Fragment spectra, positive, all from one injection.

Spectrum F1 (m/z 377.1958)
(107.046 5)  (135.080 100)[C9H11O+]  (136.082 12)
(209.117 63)[C12H17O3+ from *C(C)(C)c1ccc(OCC(O)CO)cc1]  (210.121 12)  (213.090 7)[C14H13O2+ (C7H16O4 lost)]
(317.129 6)  (319.147 9)  (361.175 5)
(377.192 17)[precursor]
Interpretation: Likely Bisphenol A bis(2,3-dihydroxypropyl) ether, CC(C)(c1ccc(OCC(O)CO)cc1)c1ccc(OCC(O)CO)cc1 (C21H28O6, [M+H]+). Class: Benzene and substituted derivatives. RT 265 s.
Ranked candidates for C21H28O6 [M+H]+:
  Bisphenol A bis(2,3-dihydroxypropyl) ether, CC(C)(c1ccc(OCC(O)CO)cc1)c1ccc(OCC(O)CO)cc1 (84%)
  something else (16%)

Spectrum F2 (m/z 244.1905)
(83.086 29)[C6H11+ (C7H15NO3 lost)]  (88.077 29)  (95.087 37)[C7H11+ (C6H15NO3 lost)]
(97.102 24)  (107.085 30)[C8H11+ (C5H15NO3 lost)]  (121.101 28)[C9H13+ (C4H13NO3 lost)]
(163.148 51)[C12H19+ (CH7NO3 lost)]  (180.175 66)[C12H22N+ (CH2O2 + H2O lost)]  (226.217 100)
(228.233 45)
Interpretation: Ion C13H26NO3+, likely [M+H]+ of C13H25NO3; structure open. RT 284 s.
Ranked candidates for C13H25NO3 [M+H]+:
  13-amino-13-oxotridecanoic acid, NC(=O)CCCCCCCCCCCC(=O)O (in silico) (19%)
  something else (81%)

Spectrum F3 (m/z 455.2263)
(123.042 5)[C5H8NaO2+]  (125.097 7)[C8H13O+]  (135.080 5)[C9H11O+]
(209.078 5)[C9H14NaO4+]  (211.094 13)[C9H16NaO4+]  (237.112 5)[C13H17O4+]
(245.138 6)[C12H21O5+]  (267.121 23)[C12H20NaO5+ (C9H16O4 lost)]  (453.256 5)
(455.226 100)[precursor]
Interpretation: Best ion formula, uncertain: C21H36NaO9+. RT 297 s.

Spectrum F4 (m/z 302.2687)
(74.059 2)  (88.076 36)[C4H10NO+]  (89.079 3)
(240.232 13)[C15H30NO+ (C2H6O2 lost)]  (242.248 100)[C15H32NO+ (C2H4O2 lost)]  (243.252 14)
(244.254 3)  (268.096 3)  (284.261 3)
(302.270 37)[precursor]
Interpretation: Best ion formula, uncertain: C17H36NO3+. RT 326 s.
Ranked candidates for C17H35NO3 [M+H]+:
  3-[dodecyl(2-hydroxyethyl)amino]propanoic acid, CCCCCCCCCCCCN(CCO)CCC(=O)O (25%)
  something else (75%)

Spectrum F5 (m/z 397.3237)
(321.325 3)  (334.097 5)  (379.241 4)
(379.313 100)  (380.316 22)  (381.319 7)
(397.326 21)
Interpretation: Tentative formulas, best first: C26H41N2O+ (score 0.70, explains 70%). If right, neutral C26H40N2O, [M+H]+. Losses from the precursor: H2O to 379.313. RT 349 s.

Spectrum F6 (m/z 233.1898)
(133.065 6)[C9H9O+ (C7H16 lost)]  (147.115 6)  (161.097 16)[C11H13O+ (C5H12 lost)]
(187.111 5)  (201.125 10)  (202.134 6)
(203.144 11)[C14H19O+ (C2H6 lost)]  (217.159 97)[C15H21O+ (CH4 lost)]  (218.164 10)
(233.190 100)[precursor]
Interpretation: Ion C16H25O+, likely [M+H]+ of C16H24O; structure open. RT 373 s.
Ranked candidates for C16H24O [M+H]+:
  1-(3,5-ditert-butylphenyl)ethanone, CC(=O)c1cc(C(C)(C)C)cc(C(C)(C)C)c1 (10%)
  something else (90%)

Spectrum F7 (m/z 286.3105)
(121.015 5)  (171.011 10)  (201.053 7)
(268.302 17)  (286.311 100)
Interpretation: Ion C18H40NO+, likely [M+H]+ of C18H39NO; structure open. RT 403 s.

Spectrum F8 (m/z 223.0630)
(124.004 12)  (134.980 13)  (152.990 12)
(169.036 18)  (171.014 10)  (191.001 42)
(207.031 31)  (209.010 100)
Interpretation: Reads as metal adduct ion. RT 428 s.

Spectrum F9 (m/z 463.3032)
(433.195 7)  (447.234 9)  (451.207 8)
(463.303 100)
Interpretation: The ion is C25H44NaO6+. This ion alone may not settle the call. RT 437 s.

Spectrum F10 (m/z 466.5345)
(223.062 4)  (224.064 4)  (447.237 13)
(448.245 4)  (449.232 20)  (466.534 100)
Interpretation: Best ion formula, uncertain: C32H68N+. RT 482 s.

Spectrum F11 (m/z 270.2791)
(71.087 4)  (102.091 7)[C5H12NO+ (C12H24 lost)]  (116.103 3)
(158.154 19)[C9H20NO+ (C8H16 lost)]  (252.279 4)  (270.278 100)[precursor]
Interpretation: Ion C17H36NO+, likely [M+H]+ of C17H35NO; structure open. RT 489 s.
Ranked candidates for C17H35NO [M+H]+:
  7-methyl-N-octyloctanamide, CCCCCCCCNC(=O)CCCCCC(C)C (33%)
  N-dodecylpentanamide, CCCCCCCCCCCCNC(=O)CCCC (14%)
  Capsi-amide, CC(=O)NCCCCCCCCCCCCC(C)C (8%)
  N-octylnonanamide, CCCCCCCCNC(=O)CCCCCCCC (7%)
  something else (38%)

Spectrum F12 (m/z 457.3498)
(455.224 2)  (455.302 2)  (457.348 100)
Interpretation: The ion is C24H50NaO6+. This ion alone may not settle the call. RT 496 s.

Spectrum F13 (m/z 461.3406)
(199.112 5)[C14H15O+]  (201.162 5)  (219.174 30)[C15H23O+]
(220.177 7)  (293.150 6)  (349.216 5)[C24H29O2+ (C8H16 lost)]
(404.268 5)  (405.274 6)  (406.283 7)
(461.341 100)[precursor]
Interpretation: Best ion formula, uncertain: C32H45O2+. RT 618 s.
Ranked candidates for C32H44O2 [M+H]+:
  CC(C)(C)C1=CC(=CC=CC=C2C=C(C(C)(C)C)C(=O)C(C(C)(C)C)=C2)C=C(C(C)(C)C)C1=O (37%)
  something else (63%)

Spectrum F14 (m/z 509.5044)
(226.216 10)[C14H28NO+]  (253.263 12)[C16H33N2+]  (254.247 100)[C16H32NO+]
(255.252 17)  (271.274 19)[C16H35N2O+]  (281.295 10)[C18H37N2+]
(282.279 98)[C18H36NO+]  (283.281 22)  (299.304 16)
(300.310 5)
Interpretation: [M+H]+ of C32H64N2O2; a weak lead is N-[2-(tetradecanoylamino)ethyl]hexadecanamide, CCCCCCCCCCCCCCCC(=O)NCCNC(=O)CCCCCCCCCCCCC or something close to it. Class: Fatty Acyls. RT 646 s.
Ranked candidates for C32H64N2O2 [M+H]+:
  N-[2-(tetradecanoylamino)ethyl]hexadecanamide, CCCCCCCCCCCCCCCC(=O)NCCNC(=O)CCCCCCCCCCCCC (50%)
  something else (50%)

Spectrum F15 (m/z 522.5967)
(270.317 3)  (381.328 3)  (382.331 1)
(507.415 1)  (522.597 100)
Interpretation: The ion is C36H76N+. RT 655 s.

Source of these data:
Mass spectrometer: maXis
Preparation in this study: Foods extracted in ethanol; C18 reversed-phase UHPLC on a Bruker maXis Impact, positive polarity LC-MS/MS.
This injection: method: C18 RP-UHPLC, positive mode, maXis Impact; material: standard mix; run type: standard
Dataset: FOOD Project - Plate 1
Tags: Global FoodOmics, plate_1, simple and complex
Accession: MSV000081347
